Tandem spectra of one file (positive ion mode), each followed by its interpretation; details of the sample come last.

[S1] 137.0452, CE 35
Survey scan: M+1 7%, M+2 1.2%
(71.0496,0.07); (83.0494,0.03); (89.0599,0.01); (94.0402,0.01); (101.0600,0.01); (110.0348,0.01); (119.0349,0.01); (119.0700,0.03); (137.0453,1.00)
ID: Mass differences fit H2O to 119.0349, HCN to 110.0348, HNCO to 94.0402. Fragments: 119.0349 C5H3N4+, 110.0348 C4H4N3O+, 94.0402 C4H4N3+. Composition C5H5N4O+; not identified further. Observed at 4.2 min.

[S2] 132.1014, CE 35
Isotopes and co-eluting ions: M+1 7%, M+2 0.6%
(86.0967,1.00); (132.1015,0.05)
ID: Mass differences fit CH2O2 to 86.0967. C6H14NO2+; most likely C6H13NO2 as [M+H]+. No structure assigned. Class: Carboxylic acids and derivatives. Confidence 0.77. Observed at 4.2 min.
Structure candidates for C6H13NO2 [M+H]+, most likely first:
Isoleucine, CCC(C)C(N)C(=O)O 0.27
Leucine, CC(C)CC(N)C(=O)O 0.06
not listed 0.67

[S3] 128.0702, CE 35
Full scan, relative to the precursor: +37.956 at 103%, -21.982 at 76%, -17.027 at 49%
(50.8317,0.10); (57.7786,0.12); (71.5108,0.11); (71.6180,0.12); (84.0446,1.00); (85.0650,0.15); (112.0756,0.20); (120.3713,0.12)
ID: Mass differences fit HNCO to 85.0650. C6H10NO2+; most likely C6H9NO2 as [M+H]+. No structure assigned. Confidence 0.86. Observed at 4.2 min.

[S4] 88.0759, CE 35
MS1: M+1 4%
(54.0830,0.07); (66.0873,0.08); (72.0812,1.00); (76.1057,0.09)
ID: Composition C4H10NO+; not identified further. A better scan would help confirm this. Observed at 4.3 min.

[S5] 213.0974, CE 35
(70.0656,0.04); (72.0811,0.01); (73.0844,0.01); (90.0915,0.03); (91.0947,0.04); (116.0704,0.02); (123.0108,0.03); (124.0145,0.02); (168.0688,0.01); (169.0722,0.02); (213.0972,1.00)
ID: Composition C7H18NO4S+; not identified further. Class: Organic sulfonic acids and derivatives. What was isolated is the M+1 isotope of that ion. Confidence 0.98. Observed at 4.3 min.

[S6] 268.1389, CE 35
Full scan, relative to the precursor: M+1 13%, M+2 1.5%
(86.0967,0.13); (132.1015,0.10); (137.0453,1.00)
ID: Main product ions: 137.0453 C5H5N4O+, 132.1015 C6H14NO2+, 86.0967 C5H12N+. C11H18N5O3+; most likely C11H17N5O3 as [M+H]+. No structure assigned. Class: Carboxylic acids and derivatives. Confidence 0.90. Observed at 4.3 min.

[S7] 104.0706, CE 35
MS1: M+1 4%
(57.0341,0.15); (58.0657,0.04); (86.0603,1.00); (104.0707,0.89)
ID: Mass differences fit H2O to 86.0603. Main product ions: 86.0603 C4H8NO+, 57.0341 C3H5O+. [M+H]+ of C4H9NO2; a weak lead is 3-aminoisobutanoic acid, CC(CN)C(=O)O or something close to it. Confidence 0.70. Observed at 4.4 min.
Structure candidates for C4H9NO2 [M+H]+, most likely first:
3-aminoisobutanoic acid, CC(CN)C(=O)O 0.40
not listed 0.60

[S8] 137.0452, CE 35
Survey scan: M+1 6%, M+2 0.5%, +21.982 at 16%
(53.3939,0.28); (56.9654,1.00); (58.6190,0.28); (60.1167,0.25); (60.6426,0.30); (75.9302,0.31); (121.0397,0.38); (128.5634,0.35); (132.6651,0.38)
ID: Ion formula probably C5H5N4O+. Some main peaks are unassigned, so the spectrum may be mixed. Observed at 4.6 min.

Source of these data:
Organism: Mus musculus
MS platform: Thermo Q Exactive Orbitrap
Material: fetal brain
Treatment: 13C-glucose infusion of dam for 3 hours
Genotype: wild type dam
Time: embryonic day 15
Health: normal pregnancy (euglycemic)
Sample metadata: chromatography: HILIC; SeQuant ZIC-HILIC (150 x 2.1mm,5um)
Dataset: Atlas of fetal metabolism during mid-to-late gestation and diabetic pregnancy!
